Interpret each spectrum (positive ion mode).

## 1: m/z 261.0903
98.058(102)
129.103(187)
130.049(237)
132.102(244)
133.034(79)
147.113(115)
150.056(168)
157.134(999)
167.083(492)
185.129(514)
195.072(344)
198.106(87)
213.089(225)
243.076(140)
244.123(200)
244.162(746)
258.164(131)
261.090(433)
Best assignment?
[M+H]+ of C10H16N2O4S; a weak lead is PyroGlu-Met, CSCCC(NC(=O)C1CCC(=O)N1)C(=O)O or something close to it. This scan alone may not settle the call. Eluted at 1.2 min.
Peaks: 129.103 C6H13N2O+; 130.049 C5H8NO3+; 132.102 C6H14NO2+; 147.113 C6H15N2O2+; 150.056 C8H8NO2+; 157.134 C8H17N2O+; 185.129 C9H17N2O2+; 261.090 precursor
Ranked candidates for C10H16N2O4S [M+H]+: PyroGlu-Met, CSCCC(NC(=O)C1CCC(=O)N1)C(=O)O (0.27); none of these (0.73)

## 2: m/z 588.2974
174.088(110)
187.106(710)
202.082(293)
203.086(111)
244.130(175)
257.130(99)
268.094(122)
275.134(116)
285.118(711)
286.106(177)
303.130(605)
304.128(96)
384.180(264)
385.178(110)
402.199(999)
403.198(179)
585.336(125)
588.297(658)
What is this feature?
Ion formula probably C24H42N7O10+. Class: Carboxylic acids and derivatives. Eluted at 1.3 min.

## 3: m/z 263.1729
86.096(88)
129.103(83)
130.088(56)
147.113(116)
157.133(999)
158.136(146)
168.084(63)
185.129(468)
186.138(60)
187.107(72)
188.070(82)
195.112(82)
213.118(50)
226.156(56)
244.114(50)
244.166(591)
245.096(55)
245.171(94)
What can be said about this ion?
By mass alone: 130.088 C6H12NO2+, 86.096 C5H12N+. Eluted at 1.4 min.

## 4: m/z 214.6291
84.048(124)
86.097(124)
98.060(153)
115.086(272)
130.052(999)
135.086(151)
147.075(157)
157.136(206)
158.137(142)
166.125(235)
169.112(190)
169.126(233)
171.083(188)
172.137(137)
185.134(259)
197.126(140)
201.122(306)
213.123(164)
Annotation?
No confident match or formula. Eluted at 1.2 min.

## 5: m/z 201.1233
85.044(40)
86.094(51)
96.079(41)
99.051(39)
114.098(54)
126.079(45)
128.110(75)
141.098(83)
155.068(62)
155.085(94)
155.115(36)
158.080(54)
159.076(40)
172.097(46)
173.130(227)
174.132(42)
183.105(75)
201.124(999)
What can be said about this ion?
Ion formula C9H17N2O3+; adduct and structure open. This scan alone may not settle the call. Eluted at 1.3 min.

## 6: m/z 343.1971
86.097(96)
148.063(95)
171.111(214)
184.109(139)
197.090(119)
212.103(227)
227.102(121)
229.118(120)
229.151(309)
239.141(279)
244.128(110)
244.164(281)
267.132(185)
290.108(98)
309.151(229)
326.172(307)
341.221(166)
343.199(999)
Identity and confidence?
Ion formula probably C15H27N4O5+. This scan alone may not settle the call. Eluted at 1.3 min.
Peaks: 86.097 C5H12N+; 171.111 C8H15N2O2+; 212.103 C9H14N3O3+; 227.102 C10H15N2O4+; 229.118 C10H17N2O4+; 239.141 C12H19N2O3+; 244.128 C10H18N3O4+; 244.164 C11H22N3O3+; 267.132 C13H19N2O4+; 326.172 C15H24N3O5+; 343.199 precursor

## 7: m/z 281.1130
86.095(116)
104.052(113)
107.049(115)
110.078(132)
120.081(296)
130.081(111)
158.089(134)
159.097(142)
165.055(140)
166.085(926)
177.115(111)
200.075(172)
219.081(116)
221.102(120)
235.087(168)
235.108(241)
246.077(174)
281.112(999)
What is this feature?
[M+H]+ of C13H16N2O5; a weak lead is Asp-Phe, NC(CC(=O)O)C(=O)NC(Cc1ccccc1)C(=O)O or something close to it. Class: Carboxylic acids and derivatives. Eluted at 1.3 min.
Peaks: 86.095 C5H12N+; 107.049 C7H7O+; 120.081 C8H10N+; 165.055 C9H9O3+; 166.085 C9H12NO2+; 235.108 C12H15N2O3+; 246.077 C13H12NO4+; 281.112 precursor
Ranked candidates for C13H16N2O5 [M+H]+: Asp-Phe, NC(CC(=O)O)C(=O)NC(Cc1ccccc1)C(=O)O (0.58); beta-aspartyl-phenylalanine, NC(CC(=O)NC(Cc1ccccc1)C(=O)O)C(=O)O (0.07); none of these (0.35)

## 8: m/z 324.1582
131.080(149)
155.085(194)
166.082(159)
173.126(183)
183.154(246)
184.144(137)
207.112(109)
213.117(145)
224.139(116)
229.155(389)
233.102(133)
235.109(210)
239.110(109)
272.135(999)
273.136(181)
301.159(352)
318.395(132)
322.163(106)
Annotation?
By mass alone: 131.080 C5H11N2O2+. Eluted at 1.2 min.

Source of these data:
Species: Staphylococcus saprophyticus
Acquired on: maXis
Medium: Tryptic Soy Broth
Extract: methanol
Material: bacterial culture supernatant extract
Setting: healthy human skin isolate
Dataset: Staphylococcus healthy skin isolates
Accession: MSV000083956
